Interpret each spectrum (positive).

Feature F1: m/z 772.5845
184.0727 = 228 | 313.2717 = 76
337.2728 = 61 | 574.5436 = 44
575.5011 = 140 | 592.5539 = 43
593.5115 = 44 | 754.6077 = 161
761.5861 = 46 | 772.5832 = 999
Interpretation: Ion formula probably C43H83NO8P+. Likely class: Glycerophospholipids. It comes off at 407 s.
Peaks:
- 184.0727 C5H15NO4P+
- 313.2717 C19H37O3+
- 337.2728 C21H37O3+
- 575.5011 C37H67O4+
- 593.5115 C37H69O5+
- 772.5832 precursor

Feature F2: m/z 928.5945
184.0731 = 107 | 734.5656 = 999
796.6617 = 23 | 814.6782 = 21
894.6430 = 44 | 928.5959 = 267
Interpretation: Tentatively the lipid SHexCer 42:2;O2 (C48H91NO11S, [M+K]+). This ion alone may not settle the call. It comes off at 407 s.
Peaks:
- 184.0731 C7H15KNO2+
- 928.5959 precursor

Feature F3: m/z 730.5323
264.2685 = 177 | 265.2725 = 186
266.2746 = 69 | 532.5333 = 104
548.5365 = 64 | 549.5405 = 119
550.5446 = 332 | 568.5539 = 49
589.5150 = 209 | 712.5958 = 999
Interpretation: Ion formula C40H77NO8P+; adduct and structure open. It comes off at 408 s.

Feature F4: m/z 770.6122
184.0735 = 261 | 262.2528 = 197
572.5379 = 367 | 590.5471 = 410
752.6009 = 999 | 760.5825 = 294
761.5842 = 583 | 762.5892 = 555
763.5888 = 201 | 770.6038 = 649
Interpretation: Neutral losses: H2O to 752.6009, C6H12O6 to 590.5471. No confident formula. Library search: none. It comes off at 411 s.

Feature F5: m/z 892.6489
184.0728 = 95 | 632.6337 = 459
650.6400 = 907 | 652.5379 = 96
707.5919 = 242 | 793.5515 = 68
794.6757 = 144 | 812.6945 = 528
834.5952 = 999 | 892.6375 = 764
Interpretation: Tentatively the lipid SHexCer 42:1;O2 (C48H93NO11S, [M+H]+). It comes off at 417 s.
Peaks:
- 632.6337 C42H82NO2+
- 793.5515 C42H81O11S+ (loss of C6H13N)
- 794.6757 C44H92NO10+ (loss of C4H2OS)
- 812.6945 C48H94NO8+ (loss of SO3)

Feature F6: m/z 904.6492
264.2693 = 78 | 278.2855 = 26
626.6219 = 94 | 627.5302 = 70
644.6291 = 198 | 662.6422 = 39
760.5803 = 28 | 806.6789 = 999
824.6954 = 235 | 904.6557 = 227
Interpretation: Ion formula probably C49H94NO11S+. It comes off at 417 s.

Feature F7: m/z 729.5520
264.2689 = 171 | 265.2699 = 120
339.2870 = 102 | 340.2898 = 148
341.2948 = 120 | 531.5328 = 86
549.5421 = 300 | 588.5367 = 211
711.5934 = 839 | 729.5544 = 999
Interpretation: Ion formula C40H78N2O7P+; adduct and structure open. This ion alone may not settle the call. It comes off at 418 s.
Peaks:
- 264.2689 C18H34N+
- 339.2870 C21H39O3+
- 588.5367 C38H70NO3+
- 729.5544 precursor

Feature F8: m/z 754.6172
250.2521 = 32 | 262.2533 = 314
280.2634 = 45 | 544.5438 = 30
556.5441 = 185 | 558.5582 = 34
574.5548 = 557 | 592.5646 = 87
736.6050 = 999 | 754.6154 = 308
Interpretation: Tentatively the lipid HexCer 38:2;O2 (C44H83NO8, [M+H]+). It comes off at 419 s.
Peaks:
- 262.2533 C18H32N+
- 280.2634 C18H34NO+
- 556.5441 C38H70NO+
- 574.5548 C38H72NO2+
- 592.5646 C38H74NO3+
- 736.6050 C44H82NO7+ (loss of H2O)
- 754.6154 precursor

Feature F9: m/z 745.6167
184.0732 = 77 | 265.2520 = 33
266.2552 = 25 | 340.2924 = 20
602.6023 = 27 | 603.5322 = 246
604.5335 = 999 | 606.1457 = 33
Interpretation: Tentatively the lipid PE-Cer 40:1;O2 (C42H85N2O6P, [M+H]+). It comes off at 421 s.
Peaks:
- 184.0732 C5H15NO4P+

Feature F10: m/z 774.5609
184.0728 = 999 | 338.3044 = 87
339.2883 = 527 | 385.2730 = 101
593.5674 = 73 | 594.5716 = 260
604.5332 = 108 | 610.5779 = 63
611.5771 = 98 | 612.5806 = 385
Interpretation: Ion formula probably C42H81NO9P+. Likely class: Glycerophospholipids. It comes off at 421 s.
Peaks:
- 184.0728 C5H15NO4P+
- 338.3044 C21H40NO2+
- 339.2883 C21H39O3+
- 604.5332 C38H70NO4+
- 610.5779 C38H76NO4+

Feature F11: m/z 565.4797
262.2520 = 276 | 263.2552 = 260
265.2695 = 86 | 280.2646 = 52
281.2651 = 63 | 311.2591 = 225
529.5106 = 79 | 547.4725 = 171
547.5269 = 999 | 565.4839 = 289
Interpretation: Ion formula probably C35H65O5+. Some main peaks are unassigned, so the spectrum may be mixed. It comes off at 423 s.

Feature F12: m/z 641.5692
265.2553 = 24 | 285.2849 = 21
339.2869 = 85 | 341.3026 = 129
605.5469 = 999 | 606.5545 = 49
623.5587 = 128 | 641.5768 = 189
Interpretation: Ion formula probably C39H77O6+. It comes off at 423 s.
Peaks:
- 339.2869 C21H39O3+
- 341.3026 C21H41O3+
- 605.5469 C39H73O4+ (loss of 2 H2O)
- 623.5587 C39H75O5+ (loss of H2O)
- 641.5768 precursor

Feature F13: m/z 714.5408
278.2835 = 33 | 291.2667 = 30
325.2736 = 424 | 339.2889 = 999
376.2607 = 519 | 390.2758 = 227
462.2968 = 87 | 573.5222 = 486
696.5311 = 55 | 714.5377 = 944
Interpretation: Ion formula probably C40H77NO7P+. It comes off at 423 s.
Peaks:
- 325.2736 C20H37O3+
- 339.2889 C21H39O3+
- 462.2968 C23H45NO6P+
- 573.5222 C38H69O3+
- 696.5311 C40H75NO6P+ (loss of H2O)
- 714.5377 precursor

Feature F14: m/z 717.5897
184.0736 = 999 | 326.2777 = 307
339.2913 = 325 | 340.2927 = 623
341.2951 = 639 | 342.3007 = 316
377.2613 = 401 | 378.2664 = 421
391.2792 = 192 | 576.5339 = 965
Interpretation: Ion formula probably C40H82N2O6P+. Likely class: Sphingolipids. It comes off at 426 s.
Peaks:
- 184.0736 C5H15NO4P+
- 576.5339 C37H70NO3+

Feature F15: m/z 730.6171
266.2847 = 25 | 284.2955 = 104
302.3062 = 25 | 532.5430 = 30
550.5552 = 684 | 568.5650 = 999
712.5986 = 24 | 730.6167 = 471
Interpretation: Likely the lipid HexCer 36:0;O2 (C42H83NO8, [M+H]+). It comes off at 426 s.
Peaks:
- 284.2955 C18H38NO+
- 550.5552 C36H72NO2+
- 568.5650 C36H74NO3+
- 730.6167 precursor

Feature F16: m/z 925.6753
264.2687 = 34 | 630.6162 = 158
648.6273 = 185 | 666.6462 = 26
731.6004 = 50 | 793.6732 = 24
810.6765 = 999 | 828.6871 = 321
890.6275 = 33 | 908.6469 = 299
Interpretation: Ion formula C48H97N2O12S+; adduct and structure open. It comes off at 429 s.

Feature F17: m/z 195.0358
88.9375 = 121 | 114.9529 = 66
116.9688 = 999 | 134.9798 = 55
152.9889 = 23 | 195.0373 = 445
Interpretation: Likely inorganic or metal-containing ion. It comes off at 430 s.

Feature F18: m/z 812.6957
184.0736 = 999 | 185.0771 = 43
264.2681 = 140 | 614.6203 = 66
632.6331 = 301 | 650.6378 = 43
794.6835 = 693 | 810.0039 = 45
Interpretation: Neutral losses: H2O to 794.6835, C6H12O6 to 632.6331. No confident formula. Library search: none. It comes off at 434 s.

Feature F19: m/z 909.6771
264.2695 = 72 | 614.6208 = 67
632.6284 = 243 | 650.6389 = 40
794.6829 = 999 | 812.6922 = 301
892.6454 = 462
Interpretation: Ion formula probably C48H97N2O11S+. It comes off at 434 s.

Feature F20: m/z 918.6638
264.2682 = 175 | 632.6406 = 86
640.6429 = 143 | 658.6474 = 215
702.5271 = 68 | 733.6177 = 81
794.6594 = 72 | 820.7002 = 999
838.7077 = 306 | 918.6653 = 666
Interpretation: C50H96NO11S+; most likely C50H95NO11S as [M+H]+. No structure assigned. Likely class: Sphingolipids. It comes off at 435 s.
Peaks:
- 264.2682 C18H34N+
- 658.6474 C44H84NO2+
- 794.6594 C44H92NO8S+
- 820.7002 C50H94NO7+ (loss of H2O4S)
- 838.7077 C50H96NO8+ (loss of SO3)
- 918.6653 precursor

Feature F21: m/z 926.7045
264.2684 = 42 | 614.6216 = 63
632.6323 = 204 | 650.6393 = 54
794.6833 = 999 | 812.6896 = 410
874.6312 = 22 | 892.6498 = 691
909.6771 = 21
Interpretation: Ion formula probably C48H100N3O11S+. This ion alone may not settle the call. It comes off at 435 s.
Peaks:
- 264.2684 C18H34N+
- 614.6216 C37H80N3O3+
- 632.6323 C42H82NO2+
- 812.6896 C47H94N3O5S+

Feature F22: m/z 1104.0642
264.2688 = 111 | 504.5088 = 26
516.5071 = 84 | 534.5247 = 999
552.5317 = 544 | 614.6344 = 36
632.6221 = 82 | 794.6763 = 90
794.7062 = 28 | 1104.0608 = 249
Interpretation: Ion formula probably C70H139N2O6+. Some main peaks are unassigned, so the spectrum may be mixed. It comes off at 435 s.

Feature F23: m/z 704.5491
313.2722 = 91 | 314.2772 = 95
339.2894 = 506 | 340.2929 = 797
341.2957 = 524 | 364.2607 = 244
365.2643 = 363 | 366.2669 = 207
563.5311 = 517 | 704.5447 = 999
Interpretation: Ion formula probably C39H77NO7P+. What was isolated is the M+2 isotope of that ion. It comes off at 436 s.

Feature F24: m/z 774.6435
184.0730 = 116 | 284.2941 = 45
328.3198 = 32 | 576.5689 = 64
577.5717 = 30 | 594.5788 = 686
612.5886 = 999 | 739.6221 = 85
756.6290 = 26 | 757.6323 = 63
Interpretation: Likely the lipid HexCer 38:0;O3 (C44H87NO9, [M+H]+). It comes off at 447 s.
Peaks:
- 284.2941 C18H38NO+
- 576.5689 C38H74NO2+
- 594.5788 C38H76NO3+
- 612.5886 C38H78NO4+

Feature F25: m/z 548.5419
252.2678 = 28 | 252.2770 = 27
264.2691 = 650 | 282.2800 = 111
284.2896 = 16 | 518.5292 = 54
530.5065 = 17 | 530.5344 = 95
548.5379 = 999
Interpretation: Likely the lipid Cer 36:1;O2 (C36H71NO3, [M+H-H2O]+). It comes off at 451 s.
Peaks:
- 252.2678 C17H34N+
- 264.2691 C18H34N+
- 282.2800 C18H36NO+
- 518.5292 C35H68NO+ (loss of CH2O)
- 548.5379 precursor

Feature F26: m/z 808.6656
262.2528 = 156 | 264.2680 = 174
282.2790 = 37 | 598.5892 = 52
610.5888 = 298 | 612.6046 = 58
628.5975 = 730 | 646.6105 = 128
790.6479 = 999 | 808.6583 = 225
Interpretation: Ion formula C48H90NO8+; adduct and structure open. Likely class: Sphingolipids. It comes off at 453 s.
Peaks:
- 262.2528 C18H32N+
- 264.2680 C18H34N+
- 628.5975 C42H78NO2+
- 646.6105 C42H80NO3+
- 808.6583 precursor

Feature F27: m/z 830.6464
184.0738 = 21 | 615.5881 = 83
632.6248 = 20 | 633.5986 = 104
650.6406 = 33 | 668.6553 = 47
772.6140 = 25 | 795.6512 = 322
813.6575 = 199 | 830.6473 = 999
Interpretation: Ion formula C48H89NNaO8+; adduct and structure open. This ion alone may not settle the call. It comes off at 458 s.

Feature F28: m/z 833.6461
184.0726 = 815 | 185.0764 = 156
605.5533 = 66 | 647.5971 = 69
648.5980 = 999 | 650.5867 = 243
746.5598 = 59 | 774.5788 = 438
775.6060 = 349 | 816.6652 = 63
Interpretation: C47H91N2NaO6P+; most likely C47H91N2O6P as [M+Na]+. No structure assigned. It comes off at 460 s.
Peaks:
- 774.5788 C44H82NNaO6P+ (loss of C3H9N)

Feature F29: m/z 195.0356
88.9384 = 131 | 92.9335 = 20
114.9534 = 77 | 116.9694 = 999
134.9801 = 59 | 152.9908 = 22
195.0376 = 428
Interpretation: Likely inorganic or metal-containing ion. It comes off at 461 s.

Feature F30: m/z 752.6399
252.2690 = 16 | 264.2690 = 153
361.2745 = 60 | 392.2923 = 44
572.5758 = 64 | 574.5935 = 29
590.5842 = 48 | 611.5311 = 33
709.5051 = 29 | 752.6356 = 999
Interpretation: Tentatively the lipid HexCer 39:1;O2 (C45H87NO8, [M+H-H2O]+). This ion alone may not settle the call. It comes off at 461 s.
Peaks:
- 252.2690 C17H34N+
- 264.2690 C18H34N+
- 361.2745 C23H37O3+
- 572.5758 C39H74NO+
- 574.5935 C39H76NO+
- 590.5842 C39H76NO2+
- 752.6356 precursor

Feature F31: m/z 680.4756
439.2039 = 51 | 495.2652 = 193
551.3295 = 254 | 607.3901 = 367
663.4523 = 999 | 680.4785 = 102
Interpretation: [M+NH4]+ of C42H63O4P, probably Tris(2,4-di-tert-butylphenyl)phosphate, CC(C)(C)c1ccc(OP(=O)(Oc2ccc(C(C)(C)C)cc2C(C)(C)C)Oc2ccc(C(C)(C)C)cc2C(C)(C)C)c(C(C)(C)C)c1. Likely class: Organic phosphoric acids and derivatives. It comes off at 464 s.
Chance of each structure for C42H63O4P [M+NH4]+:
- Tris(2,4-di-tert-butylphenyl)phosphate, CC(C)(C)c1ccc(OP(=O)(Oc2ccc(C(C)(C)C)cc2C(C)(C)C)Oc2ccc(C(C)(C)C)cc2C(C)(C)C)c(C(C)(C)C)c1: 73%
- tris(3,5-ditert-butylphenyl) phosphate, CC(C)(C)c1cc(OP(=O)(Oc2cc(C(C)(C)C)cc(C(C)(C)C)c2)Oc2cc(C(C)(C)C)cc(C(C)(C)C)c2)cc(C(C)(C)C)c1: 4%
- none of these: 23%
Peaks:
- 439.2039 C26H32O4P+
- 495.2652 C30H40O4P+
- 551.3295 C34H48O4P+
- 607.3901 C38H56O4P+ (loss of C4H11N)
- 663.4523 C42H64O4P+ (loss of NH3)
- 680.4785 precursor

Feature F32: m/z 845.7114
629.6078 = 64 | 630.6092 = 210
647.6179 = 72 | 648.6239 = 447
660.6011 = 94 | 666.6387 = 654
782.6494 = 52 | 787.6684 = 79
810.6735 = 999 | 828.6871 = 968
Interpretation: Neutral losses: NH3 to 828.6871, H2O + NH3 to 810.6735. No confident formula. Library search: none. It comes off at 465 s.

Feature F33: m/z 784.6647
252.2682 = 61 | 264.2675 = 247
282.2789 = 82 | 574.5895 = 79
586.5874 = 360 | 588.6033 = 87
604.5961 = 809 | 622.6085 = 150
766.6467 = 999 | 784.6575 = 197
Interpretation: Ion formula C46H90NO8+; adduct and structure open. Likely class: Sphingolipids. It comes off at 474 s.
Peaks:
- 252.2682 C17H34N+
- 264.2675 C18H34N+
- 282.2789 C18H36NO+
- 574.5895 C39H76NO+
- 586.5874 C40H76NO+
- 588.6033 C40H78NO+
- 622.6085 C40H80NO3+
- 784.6575 precursor

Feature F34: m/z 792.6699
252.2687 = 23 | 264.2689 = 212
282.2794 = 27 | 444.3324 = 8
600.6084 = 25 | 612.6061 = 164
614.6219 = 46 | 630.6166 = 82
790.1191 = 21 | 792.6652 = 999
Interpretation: Tentatively the lipid HexCer 42:2;O2 (C48H91NO8, [M+H-H2O]+). It comes off at 476 s.
Peaks:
- 252.2687 C17H34N+
- 264.2689 C18H34N+
- 282.2794 C18H36NO+
- 600.6084 C41H78NO+
- 612.6061 C42H78NO+
- 614.6219 C42H80NO+
- 630.6166 C42H80NO2+
- 792.6652 precursor

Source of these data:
Species: Mus musculus
Material: sciatic nerve
Genotype: wild type
Treatment: control diet
Method: QTOF positive mode
Strain: BTBR
Time: 36 weeks of age
Dataset: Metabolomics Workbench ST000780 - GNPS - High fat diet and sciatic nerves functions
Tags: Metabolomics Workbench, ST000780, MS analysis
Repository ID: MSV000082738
